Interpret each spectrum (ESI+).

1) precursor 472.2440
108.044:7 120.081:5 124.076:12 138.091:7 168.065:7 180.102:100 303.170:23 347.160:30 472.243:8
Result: Best ion formula, uncertain: C25H34N3O6+. Another ion of the same compound would help confirm this. It comes off at 292 s.
Peaks: 472.243 C25H34N3O6+ (precursor) | 347.160 C18H23N2O5+ | 303.170 C17H23N2O3+ | 180.102 C10H14NO2+ | 168.065 C8H10NO3+ | 138.091 C8H12NO+ | 124.076 C7H10NO+ | 120.081 C8H10N+ | 108.044 C6H6NO+

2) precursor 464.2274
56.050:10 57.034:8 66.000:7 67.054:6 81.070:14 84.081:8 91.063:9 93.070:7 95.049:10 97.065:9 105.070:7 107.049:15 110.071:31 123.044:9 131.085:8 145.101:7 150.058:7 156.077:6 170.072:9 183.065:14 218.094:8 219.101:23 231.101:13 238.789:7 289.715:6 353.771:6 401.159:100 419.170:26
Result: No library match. No formula scored well. Losses from the precursor: C2H7N to 419.170. Low-mass fragments fit 145.101 C11H13+, 131.085 C10H11+, 123.044 C7H7O2+, 110.071 C5H8N3+, 107.049 C7H7O+, 105.070 C8H9+, 97.065 C6H9O+, 95.049 C6H7O+, 93.070 C7H9+, 84.081 C5H10N+, 81.070 C6H9+, 67.054 C5H7+, 57.034 C3H5O+, 56.050 C3H6N+. It comes off at 287 s.

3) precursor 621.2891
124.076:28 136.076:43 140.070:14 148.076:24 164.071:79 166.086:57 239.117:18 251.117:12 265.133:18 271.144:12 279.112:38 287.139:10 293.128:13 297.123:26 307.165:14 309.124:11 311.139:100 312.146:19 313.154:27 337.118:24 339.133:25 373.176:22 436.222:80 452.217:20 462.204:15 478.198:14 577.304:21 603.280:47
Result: C33H41N4O8+; most likely C33H40N4O8 as [M+H]+. No structure assigned. It comes off at 287 s.
Peaks: 603.280 C33H39N4O7+ | 577.304 C32H41N4O6+ | 478.198 C26H28N3O6+ | 452.217 C25H30N3O5+ | 436.222 C25H30N3O4+ | 373.176 C20H25N2O5+ | 339.133 C19H19N2O4+ | 337.118 C19H17N2O4+ | 313.154 C18H21N2O3+ | 312.146 C18H20N2O3+• | 311.139 C18H19N2O3+ | 307.165 C16H23N2O4+ | 297.123 C17H17N2O3+ | 293.128 C18H17N2O2+ | 287.139 C16H19N2O3+ | 279.112 C17H15N2O2+ | 271.144 C16H19N2O2+ | 265.133 C17H17N2O+ | 251.117 C16H15N2O+ | 239.117 C15H15N2O+ | 166.086 C9H12NO2+ | 164.071 C9H10NO2+ | 148.076 C9H10NO+ | 140.070 C7H10NO2+ | 136.076 C8H10NO+ | 124.076 C7H10NO+

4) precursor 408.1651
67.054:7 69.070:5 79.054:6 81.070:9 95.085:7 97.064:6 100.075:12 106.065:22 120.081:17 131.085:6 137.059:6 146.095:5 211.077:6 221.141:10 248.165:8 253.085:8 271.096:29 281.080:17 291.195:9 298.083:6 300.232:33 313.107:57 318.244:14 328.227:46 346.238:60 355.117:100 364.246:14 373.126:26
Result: Best ion formula, uncertain: C20H26NO8+. It comes off at 280 s.
Peaks: 355.117 C20H19O6+ | 313.107 C18H17O5+ | 281.080 C17H13O4+ | 271.096 C16H15O4+ | 248.165 C15H22NO2+ | 137.059 C8H9O2+ | 131.085 C10H11+ | 97.064 C6H9O+ | 95.085 C7H11+ | 81.070 C6H9+ | 79.054 C6H7+ | 69.070 C5H9+ | 67.054 C5H7+

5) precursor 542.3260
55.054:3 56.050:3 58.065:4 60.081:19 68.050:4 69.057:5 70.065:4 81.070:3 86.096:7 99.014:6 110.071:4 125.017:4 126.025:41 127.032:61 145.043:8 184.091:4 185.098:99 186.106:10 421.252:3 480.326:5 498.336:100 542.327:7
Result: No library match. No formula scored well. Losses from the precursor: CO2 to 498.336. Low-mass fragments fit 86.096 C5H12N+, 60.081 C3H10N+. It comes off at 283 s.

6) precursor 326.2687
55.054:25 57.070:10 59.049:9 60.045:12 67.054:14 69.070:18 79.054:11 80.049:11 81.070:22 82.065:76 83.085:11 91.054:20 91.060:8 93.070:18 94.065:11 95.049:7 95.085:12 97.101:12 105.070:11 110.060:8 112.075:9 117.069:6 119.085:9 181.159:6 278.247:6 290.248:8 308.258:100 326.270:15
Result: Tentatively the lipid SPB 19:3;O3 (C19H35NO3, [M+H]+). It comes off at 299 s.
Peaks: 326.270 C19H36NO3+ (precursor) | 308.258 C19H34NO2+ | 290.248 C19H32NO+ | 278.247 C18H32NO+ | 181.159 C12H21O+ | 119.085 C9H11+ | 117.069 C9H9+ | 112.075 C6H10NO+ | 110.060 C6H8NO+ | 105.070 C8H9+ | 97.101 C7H13+ | 95.085 C7H11+ | 95.049 C6H7O+ | 94.065 C6H8N+ | 93.070 C7H9+ | 91.054 C7H7+ | 83.085 C6H11+ | 82.065 C5H8N+ | 81.070 C6H9+ | 80.049 C5H6N+ | 79.054 C6H7+ | 69.070 C5H9+ | 67.054 C5H7+ | 60.045 C2H6NO+ | 59.049 C3H7O+ | 57.070 C4H9+ | 55.054 C4H7+

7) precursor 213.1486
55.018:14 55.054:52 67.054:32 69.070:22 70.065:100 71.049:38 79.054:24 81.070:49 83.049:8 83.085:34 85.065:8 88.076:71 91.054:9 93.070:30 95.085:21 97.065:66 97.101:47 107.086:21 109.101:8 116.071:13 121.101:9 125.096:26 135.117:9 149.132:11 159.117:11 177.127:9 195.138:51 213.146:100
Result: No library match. No formula scored well. Losses from the precursor: H2O to 195.138, 3 H2O to 159.117, CH2O2 + H2O to 149.132. Low-mass fragments fit 149.132 C11H17+, 135.117 C10H15+, 125.096 C8H13O+, 121.101 C9H13+, 109.101 C8H13+, 107.086 C8H11+, 97.101 C7H13+, 97.065 C6H9O+, 95.085 C7H11+, 93.070 C7H9+, 85.065 C5H9O+, 83.085 C6H11+, 83.049 C5H7O+, 81.070 C6H9+, 79.054 C6H7+, 71.049 C4H7O+, 69.070 C5H9+, 67.054 C5H7+, 55.054 C4H7+, 55.018 C3H3O+. It comes off at 281 s.

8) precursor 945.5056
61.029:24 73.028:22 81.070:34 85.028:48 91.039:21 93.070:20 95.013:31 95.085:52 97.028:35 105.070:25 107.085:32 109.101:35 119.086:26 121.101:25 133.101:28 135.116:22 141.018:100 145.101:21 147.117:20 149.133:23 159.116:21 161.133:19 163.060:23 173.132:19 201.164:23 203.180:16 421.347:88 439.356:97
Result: C47H77O19+; most likely C47H76O19 as [M+H]+. No structure assigned. It comes off at 280 s.
Chance of each structure for C47H76O19 [M+H]+: Kudzusaponin SA2, CC1(C)CC2C3=CCC4C5(C)CCC(OC6OC(C(=O)O)C(O)C(O)C6OC6OC(CO)C(O)C(O)C6O)C(C)(CO)C5CCC4(C)C3(C)CCC2(C)C(OC2OCC(O)C(O)C2O)C1O (0.15) | none of these (0.85)
Peaks: 439.356 C30H47O2+ | 421.347 C30H45O+ | 203.180 C15H23+ | 201.164 C15H21+ | 173.132 C13H17+ | 163.060 C6H11O5+ | 161.133 C12H17+ | 159.116 C12H15+ | 149.133 C11H17+ | 147.117 C11H15+ | 145.101 C11H13+ | 141.018 C6H5O4+ | 135.116 C10H15+ | 133.101 C10H13+ | 121.101 C9H13+ | 119.086 C9H11+ | 109.101 C8H13+ | 107.085 C8H11+ | 105.070 C8H9+ | 97.028 C5H5O2+ | 95.085 C7H11+ | 95.013 C5H3O2+ | 93.070 C7H9+ | 91.039 C3H7O3+ | 85.028 C4H5O2+ | 81.070 C6H9+ | 73.028 C3H5O2+ | 61.029 C2H5O2+

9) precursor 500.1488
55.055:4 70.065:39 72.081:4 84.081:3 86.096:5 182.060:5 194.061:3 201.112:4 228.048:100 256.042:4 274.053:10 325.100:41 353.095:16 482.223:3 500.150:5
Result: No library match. No formula scored well. Low-mass fragments fit 86.096 C5H12N+, 70.065 C4H8N+. It comes off at 295 s.

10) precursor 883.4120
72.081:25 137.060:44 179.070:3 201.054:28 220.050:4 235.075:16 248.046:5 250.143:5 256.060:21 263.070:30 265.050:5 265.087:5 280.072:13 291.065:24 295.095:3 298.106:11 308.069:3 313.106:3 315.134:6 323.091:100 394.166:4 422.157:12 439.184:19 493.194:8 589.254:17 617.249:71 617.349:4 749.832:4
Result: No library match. No formula scored well. Low-mass fragments fit 137.060 C8H9O2+, 72.081 C4H10N+. It comes off at 299 s.

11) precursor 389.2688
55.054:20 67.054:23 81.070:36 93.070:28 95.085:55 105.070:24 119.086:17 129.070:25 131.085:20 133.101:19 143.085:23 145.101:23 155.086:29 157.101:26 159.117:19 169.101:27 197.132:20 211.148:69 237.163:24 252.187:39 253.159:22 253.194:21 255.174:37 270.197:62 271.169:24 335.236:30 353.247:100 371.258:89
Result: [M+H-2H2O]+ of C24H40O6; probably CC(CCC(=O)O)C1CCC2C3C(O)C(O)C4CC(O)CCC4(C)C3CC(O)C12C or a near isomer. Likely class: Steroids and steroid derivatives. It comes off at 284 s.
Chance of each structure: 3beta,7alpha,12alpha-Trihydroxychol-5-en-24-oic Acid, CC(CCC(=O)O)C1CCC2C3C(O)C=C4CC(O)CCC4(C)C3CC(O)C12C as [M+H-H2O]+ (0.11) | CC(CCC(=O)O)C1CCC2C3C(O)C(O)C4CC(O)CCC4(C)C3CC(O)C12C as [M+H-2H2O]+ (0.05) | CC(CCC(=O)O)C1CCC2C3C(=O)C(O)C4CC(O)CCC4(C)C3CCC12C as [M+H-H2O]+ (0.04) | none of these (0.80)
Peaks: 371.258 C24H35O3+ | 353.247 C24H33O2+ | 335.236 C24H31O+ | 271.169 C18H23O2+ | 270.197 C19H26O+• | 255.174 C18H23O+ | 253.194 C19H25+ | 252.187 C19H24+• | 211.148 C16H19+ | 197.132 C15H17+ | 169.101 C13H13+ | 159.117 C12H15+ | 157.101 C12H13+ | 155.086 C12H11+ | 145.101 C11H13+ | 143.085 C11H11+ | 133.101 C10H13+ | 131.085 C10H11+ | 129.070 C10H9+ | 119.086 C9H11+ | 105.070 C8H9+ | 95.085 C7H11+ | 93.070 C7H9+ | 81.070 C6H9+ | 67.054 C5H7+ | 55.054 C4H7+

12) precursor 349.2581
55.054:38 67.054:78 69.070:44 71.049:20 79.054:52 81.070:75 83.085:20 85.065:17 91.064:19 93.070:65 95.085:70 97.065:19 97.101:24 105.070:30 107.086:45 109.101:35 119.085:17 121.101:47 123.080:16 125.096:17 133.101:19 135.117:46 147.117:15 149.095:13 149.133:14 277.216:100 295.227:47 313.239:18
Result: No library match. No formula scored well. Losses from the precursor: 3 H2O to 295.227. Low-mass fragments fit 149.133 C11H17+, 147.117 C11H15+, 135.117 C10H15+, 133.101 C10H13+, 125.096 C8H13O+, 123.080 C8H11O+, 121.101 C9H13+, 119.085 C9H11+, 109.101 C8H13+, 107.086 C8H11+, 105.070 C8H9+, 97.101 C7H13+, 97.065 C6H9O+, 95.085 C7H11+, 93.070 C7H9+, 85.065 C5H9O+, 83.085 C6H11+, 81.070 C6H9+, 79.054 C6H7+, 71.049 C4H7O+, 69.070 C5H9+, 67.054 C5H7+, 55.054 C4H7+. It comes off at 288 s.

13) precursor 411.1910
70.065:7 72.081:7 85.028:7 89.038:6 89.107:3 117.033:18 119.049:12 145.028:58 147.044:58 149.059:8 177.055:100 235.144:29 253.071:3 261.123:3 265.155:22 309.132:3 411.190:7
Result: [M+H]+ of C23H26N2O5, probably COc1cc(C=CC(=O)NCCCCNC(=O)C=Cc2ccc(O)cc2)ccc1O. Likely class: Cinnamic acids and derivatives. It comes off at 283 s.
Chance of each structure for C23H26N2O5 [M+H]+: COc1cc(C=CC(=O)NCCCCNC(=O)C=Cc2ccc(O)cc2)ccc1O (0.73) | Coumaroyl feruloylputrescine, COc1cc(C=CC(=O)N(CCCCN)C(=O)C=Cc2ccc(O)cc2)ccc1O (0.04) | none of these (0.23)
Peaks: 411.190 C23H27N2O5+ (precursor) | 265.155 C14H21N2O3+ | 235.144 C13H19N2O2+ | 177.055 C10H9O3+ feruloyl acylium | 149.059 C9H9O2+ | 147.044 C9H7O2+ coumaroyl acylium | 145.028 C9H5O2+ | 119.049 C8H7O+ | 117.033 C8H5O+ | 89.038 C7H5+ | 85.028 C4H5O2+ | 72.081 C4H10N+ | 70.065 C4H8N+

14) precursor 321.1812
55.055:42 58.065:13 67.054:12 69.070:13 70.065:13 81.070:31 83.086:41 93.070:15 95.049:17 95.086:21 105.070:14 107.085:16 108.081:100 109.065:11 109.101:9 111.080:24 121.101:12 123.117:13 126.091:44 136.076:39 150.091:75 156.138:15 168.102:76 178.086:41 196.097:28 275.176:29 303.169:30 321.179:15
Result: C17H25N2O4+; most likely C17H24N2O4 as [M+H]+. No structure assigned. This scan alone may not settle the call. It comes off at 290 s.
Peaks: 321.179 C17H25N2O4+ (precursor) | 303.169 C17H23N2O3+ | 275.176 C16H23N2O2+ | 196.097 C10H14NO3+ | 178.086 C10H12NO2+ | 168.102 C9H14NO2+ | 156.138 C9H18NO+ | 150.091 C9H12NO+ | 136.076 C8H10NO+ | 126.091 C7H12NO+ | 123.117 C9H15+ | 121.101 C9H13+ | 111.080 C7H11O+ | 109.101 C8H13+ | 109.065 C7H9O+ | 108.081 C7H10N+ | 107.085 C8H11+ | 105.070 C8H9+ | 95.086 C7H11+ | 95.049 C6H7O+ | 93.070 C7H9+ | 83.086 C6H11+ | 81.070 C6H9+ | 70.065 C4H8N+ | 69.070 C5H9+ | 67.054 C5H7+ | 58.065 C3H8N+ | 55.055 C4H7+

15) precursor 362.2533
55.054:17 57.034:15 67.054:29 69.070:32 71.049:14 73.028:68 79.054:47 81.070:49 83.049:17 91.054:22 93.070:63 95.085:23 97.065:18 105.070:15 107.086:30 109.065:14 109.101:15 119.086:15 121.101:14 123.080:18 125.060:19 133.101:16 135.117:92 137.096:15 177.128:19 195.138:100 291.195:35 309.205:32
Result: C18H36NO6+; most likely C18H32O6 as [M+NH4]+. No structure assigned. It comes off at 292 s.
Peaks: 309.205 C18H29O4+ | 291.195 C18H27O3+ | 195.138 C12H19O2+ | 177.128 C12H17O+ | 137.096 C9H13O+ | 135.117 C10H15+ | 133.101 C10H13+ | 125.060 C7H9O2+ | 123.080 C8H11O+ | 121.101 C9H13+ | 119.086 C9H11+ | 109.101 C8H13+ | 109.065 C7H9O+ | 107.086 C8H11+ | 105.070 C8H9+ | 97.065 C6H9O+ | 95.085 C7H11+ | 93.070 C7H9+ | 91.054 C7H7+ | 83.049 C5H7O+ | 81.070 C6H9+ | 79.054 C6H7+ | 73.028 C3H5O2+ | 71.049 C4H7O+ | 69.070 C5H9+ | 67.054 C5H7+ | 57.034 C3H5O+ | 55.054 C4H7+

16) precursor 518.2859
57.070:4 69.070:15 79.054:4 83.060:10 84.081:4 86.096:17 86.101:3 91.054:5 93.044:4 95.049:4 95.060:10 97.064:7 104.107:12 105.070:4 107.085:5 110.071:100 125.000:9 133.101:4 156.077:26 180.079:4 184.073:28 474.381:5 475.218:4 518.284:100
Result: Best ion formula, uncertain: C23H46NNaO8P+. Another ion of the same compound would help confirm this. It comes off at 295 s.

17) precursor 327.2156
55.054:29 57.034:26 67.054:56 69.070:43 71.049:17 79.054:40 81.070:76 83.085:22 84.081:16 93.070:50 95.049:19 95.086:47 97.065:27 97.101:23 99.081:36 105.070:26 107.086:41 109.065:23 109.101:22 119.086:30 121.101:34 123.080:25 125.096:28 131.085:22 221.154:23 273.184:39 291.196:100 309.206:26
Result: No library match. No formula scored well. Losses from the precursor: H2O to 309.206, 2 H2O to 291.196, 3 H2O to 273.184. Low-mass fragments fit 131.085 C10H11+, 125.096 C8H13O+, 123.080 C8H11O+, 121.101 C9H13+, 119.086 C9H11+, 109.101 C8H13+, 109.065 C7H9O+, 107.086 C8H11+, 105.070 C8H9+, 99.081 C6H11O+, 97.101 C7H13+, 97.065 C6H9O+, 95.086 C7H11+, 95.049 C6H7O+, 93.070 C7H9+, 84.081 C5H10N+, 83.085 C6H11+, 81.070 C6H9+, 79.054 C6H7+, 71.049 C4H7O+, 69.070 C5H9+, 67.054 C5H7+, 57.034 C3H5O+, 55.054 C4H7+. It comes off at 285 s.

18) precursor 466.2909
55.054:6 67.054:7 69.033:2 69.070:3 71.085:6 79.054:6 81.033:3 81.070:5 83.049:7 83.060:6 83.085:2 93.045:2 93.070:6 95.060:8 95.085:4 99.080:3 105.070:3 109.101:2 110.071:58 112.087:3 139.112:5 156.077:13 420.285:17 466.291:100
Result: Best ion formula, uncertain: C24H40N3O6+. This scan alone may not settle the call. It comes off at 292 s.
Peaks: 466.291 C24H40N3O6+ (precursor) | 420.285 C23H38N3O4+ | 156.077 C6H10N3O2+ | 139.112 C9H15O+ | 112.087 C5H10N3+ | 110.071 C5H8N3+ | 105.070 C8H9+ | 99.080 C6H11O+ | 95.085 C7H11+ | 95.060 C5H7N2+ | 93.070 C7H9+ | 83.060 C4H7N2+ | 83.049 C5H7O+ | 81.070 C6H9+ | 81.033 C5H5O+ | 79.054 C6H7+ | 71.085 C5H11+ | 69.070 C5H9+ | 67.054 C5H7+ | 55.054 C4H7+

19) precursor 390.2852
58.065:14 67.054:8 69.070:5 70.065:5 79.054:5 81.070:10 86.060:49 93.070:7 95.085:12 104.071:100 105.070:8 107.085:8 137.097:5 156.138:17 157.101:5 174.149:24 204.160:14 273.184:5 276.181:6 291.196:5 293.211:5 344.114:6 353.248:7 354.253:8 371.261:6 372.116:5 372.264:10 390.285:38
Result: Best ion formula, uncertain: C20H40NO6+. This scan alone may not settle the call. It comes off at 287 s.
Peaks: 390.285 C20H40NO6+ (precursor) | 293.211 C18H29O3+ | 291.196 C18H27O3+ | 276.181 C13H26NO5+ | 273.184 C18H25O2+ | 204.160 C10H22NO3+ | 174.149 C9H20NO2+ | 157.101 C12H13+ | 156.138 C9H18NO+ | 137.097 C9H13O+ | 107.085 C8H11+ | 105.070 C8H9+ | 104.071 C4H10NO2+ | 95.085 C7H11+ | 93.070 C7H9+ | 86.060 C4H8NO+ | 81.070 C6H9+ | 79.054 C6H7+ | 70.065 C4H8N+ | 69.070 C5H9+ | 67.054 C5H7+ | 58.065 C3H8N+

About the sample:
Organism or sample type: Mus musculus
Mass spectrometer: Q Exactive
Genotype: Baat knockout
Material: feces
Extract: 70% methanol
Dataset: BAAT knockout mouse metabolome
Tags: Mouse, bile acid, BAAT
Accession: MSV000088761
